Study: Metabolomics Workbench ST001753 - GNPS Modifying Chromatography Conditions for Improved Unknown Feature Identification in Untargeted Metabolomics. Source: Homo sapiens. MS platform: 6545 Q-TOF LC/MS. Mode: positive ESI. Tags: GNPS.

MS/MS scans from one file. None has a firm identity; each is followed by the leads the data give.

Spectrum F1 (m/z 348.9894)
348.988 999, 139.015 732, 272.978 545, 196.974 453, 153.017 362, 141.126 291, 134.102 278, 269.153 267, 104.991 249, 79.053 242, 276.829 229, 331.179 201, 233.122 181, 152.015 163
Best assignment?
Fragments with one fitting formula: 79.053 C6H7+.

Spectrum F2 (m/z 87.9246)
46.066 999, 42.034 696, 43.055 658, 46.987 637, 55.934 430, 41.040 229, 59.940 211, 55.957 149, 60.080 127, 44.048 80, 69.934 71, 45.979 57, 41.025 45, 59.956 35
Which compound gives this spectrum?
Unknown.

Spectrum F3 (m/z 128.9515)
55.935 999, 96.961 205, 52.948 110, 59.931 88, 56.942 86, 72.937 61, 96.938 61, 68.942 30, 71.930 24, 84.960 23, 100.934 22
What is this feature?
Reads as inorganic or metal-containing ion. Estimated probability 0.80.

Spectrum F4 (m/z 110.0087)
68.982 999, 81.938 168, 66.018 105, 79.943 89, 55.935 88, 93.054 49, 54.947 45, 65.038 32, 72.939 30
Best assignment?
Reads as inorganic or metal-containing ion. Estimated probability 0.80.

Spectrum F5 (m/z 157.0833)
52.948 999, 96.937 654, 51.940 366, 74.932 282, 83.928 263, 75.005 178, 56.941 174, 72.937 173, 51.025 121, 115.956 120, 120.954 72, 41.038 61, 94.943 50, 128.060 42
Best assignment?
Reads as inorganic or metal-containing ion. Estimated probability 0.80.

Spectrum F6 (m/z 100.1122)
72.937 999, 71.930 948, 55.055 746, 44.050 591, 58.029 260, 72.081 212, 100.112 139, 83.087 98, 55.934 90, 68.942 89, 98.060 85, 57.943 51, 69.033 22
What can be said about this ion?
Likely formula C6H13N ([M+H]+, ion C6H14N+).

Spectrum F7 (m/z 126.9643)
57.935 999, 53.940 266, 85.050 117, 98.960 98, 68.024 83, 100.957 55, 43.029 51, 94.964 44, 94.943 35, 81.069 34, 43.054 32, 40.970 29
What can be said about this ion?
Reads as inorganic or metal-containing ion. Estimated probability 0.80.

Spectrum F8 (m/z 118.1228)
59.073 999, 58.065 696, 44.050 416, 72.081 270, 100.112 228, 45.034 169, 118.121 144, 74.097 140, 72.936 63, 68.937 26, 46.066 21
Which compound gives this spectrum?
Likely N,N-Diethylethanolamine, CCN(CC)CCO (C6H15NO, [M+H]+). Estimated probability 0.80.
Possible structures for C6H15NO [M+H]+ (probability): 0.80 N,N-Diethylethanolamine, CCN(CC)CCO; 0.20 something else
Peaks: m/z 118.121 precursor; m/z 100.112 C6H14N+; m/z 74.097 C4H12N+; m/z 72.081 C4H10N+; m/z 58.065 C3H8N+; m/z 45.034 C2H5O+; m/z 44.050 C2H6N+

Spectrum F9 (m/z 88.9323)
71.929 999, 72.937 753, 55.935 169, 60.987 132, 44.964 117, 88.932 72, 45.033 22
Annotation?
Reads as inorganic or metal-containing ion. Estimated probability 0.80.

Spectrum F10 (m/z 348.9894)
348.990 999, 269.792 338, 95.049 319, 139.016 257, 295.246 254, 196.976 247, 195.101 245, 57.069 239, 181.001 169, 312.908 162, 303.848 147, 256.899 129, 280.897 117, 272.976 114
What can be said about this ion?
Tentative composition C9H18Cl3NaO4P+. This spectrum alone may not be enough to confirm it.

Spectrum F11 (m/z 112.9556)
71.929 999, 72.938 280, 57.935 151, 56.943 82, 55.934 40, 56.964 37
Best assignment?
Reads as inorganic or metal-containing ion. Estimated probability 0.80.

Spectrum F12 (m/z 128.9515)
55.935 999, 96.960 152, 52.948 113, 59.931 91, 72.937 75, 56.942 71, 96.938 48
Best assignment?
Reads as inorganic or metal-containing ion. Estimated probability 0.80.

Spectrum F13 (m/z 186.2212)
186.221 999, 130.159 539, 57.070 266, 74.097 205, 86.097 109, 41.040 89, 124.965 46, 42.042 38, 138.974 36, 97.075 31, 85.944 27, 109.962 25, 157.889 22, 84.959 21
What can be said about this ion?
Tentative composition C12H28N+. This spectrum alone may not be enough to confirm it. Estimated probability 0.84.
Peaks: m/z 186.221 precursor; m/z 130.159 C8H20N+; m/z 86.097 C5H12N+; m/z 74.097 C4H12N+; m/z 57.070 C4H9+

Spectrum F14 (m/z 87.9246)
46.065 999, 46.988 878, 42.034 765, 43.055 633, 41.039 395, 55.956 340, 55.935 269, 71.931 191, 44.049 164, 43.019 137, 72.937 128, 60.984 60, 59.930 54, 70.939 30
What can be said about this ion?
Not annotated.

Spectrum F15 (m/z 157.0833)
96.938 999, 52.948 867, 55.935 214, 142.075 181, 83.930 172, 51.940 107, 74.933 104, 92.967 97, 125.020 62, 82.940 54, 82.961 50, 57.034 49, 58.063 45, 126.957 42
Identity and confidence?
Reads as inorganic or metal-containing ion. Estimated probability 0.80.
